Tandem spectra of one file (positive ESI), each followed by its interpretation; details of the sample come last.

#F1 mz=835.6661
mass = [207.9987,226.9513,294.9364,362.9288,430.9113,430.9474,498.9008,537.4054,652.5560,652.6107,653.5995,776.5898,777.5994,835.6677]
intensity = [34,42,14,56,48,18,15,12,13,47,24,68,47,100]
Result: Tentatively the lipid SM 42:2;O2 (C47H93N2O6P, [M+Na]+). RT = 13.2 min

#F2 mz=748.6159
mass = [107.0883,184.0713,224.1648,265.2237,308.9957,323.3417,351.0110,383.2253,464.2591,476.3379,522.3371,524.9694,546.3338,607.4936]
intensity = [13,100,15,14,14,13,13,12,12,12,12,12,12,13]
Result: Ion formula probably C42H87NO7P+. A better scan would help confirm this. RT = 9.2 min

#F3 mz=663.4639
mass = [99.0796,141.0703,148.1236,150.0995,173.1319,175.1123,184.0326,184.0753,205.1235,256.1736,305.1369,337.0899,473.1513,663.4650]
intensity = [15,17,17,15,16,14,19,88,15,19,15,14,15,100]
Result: By mass alone: 173.1319 C13H17+, 141.0703 C11H9+. No formula scored well. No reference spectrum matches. RT = 7.5 min

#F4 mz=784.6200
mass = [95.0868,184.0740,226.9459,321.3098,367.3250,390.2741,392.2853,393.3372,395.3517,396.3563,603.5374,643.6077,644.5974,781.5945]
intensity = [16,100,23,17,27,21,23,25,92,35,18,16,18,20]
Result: Ion formula probably C45H87NO7P+. RT = 13.3 min

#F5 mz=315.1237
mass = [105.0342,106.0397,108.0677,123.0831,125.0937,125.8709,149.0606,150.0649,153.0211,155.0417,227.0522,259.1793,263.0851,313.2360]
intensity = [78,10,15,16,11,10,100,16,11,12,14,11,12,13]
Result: [M+H]+ of C18H18O5; best candidate, uncertain: Diethylene glycol dibenzoate, O=C(OCCOCCOC(=O)c1ccccc1)c1ccccc1. RT = 6.6 min.
Annotated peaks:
  105.0342 C7H5O+
  149.0606 C9H9O2+

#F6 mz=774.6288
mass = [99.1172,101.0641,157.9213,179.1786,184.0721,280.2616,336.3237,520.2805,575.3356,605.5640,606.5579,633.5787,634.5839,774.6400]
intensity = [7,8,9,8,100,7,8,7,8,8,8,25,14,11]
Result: By mass alone: 99.1172 C7H15+. No formula scored well. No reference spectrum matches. RT = 8.7 min

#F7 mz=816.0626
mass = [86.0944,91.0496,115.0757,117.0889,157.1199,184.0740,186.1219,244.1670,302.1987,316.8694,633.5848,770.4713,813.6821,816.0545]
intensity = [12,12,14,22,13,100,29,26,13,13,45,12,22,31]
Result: By mass alone: 115.0757 C6H11O2+. No formula scored well. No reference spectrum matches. RT = 10.3 min

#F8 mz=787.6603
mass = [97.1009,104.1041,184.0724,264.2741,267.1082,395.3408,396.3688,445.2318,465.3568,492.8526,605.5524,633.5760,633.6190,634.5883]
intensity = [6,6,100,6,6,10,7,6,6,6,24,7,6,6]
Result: By mass alone: 97.1009 C7H13+. No formula scored well. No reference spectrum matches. RT = 8.1 min

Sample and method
Organism or sample type: Mus musculus
MS platform: maXis
Sample metadata: genotype: specific pathogen free; method: extraction ethanol-water (9:1); C18 positive ESI; extract: ethanol-water (9:1); health: healthy; sex: female
Study: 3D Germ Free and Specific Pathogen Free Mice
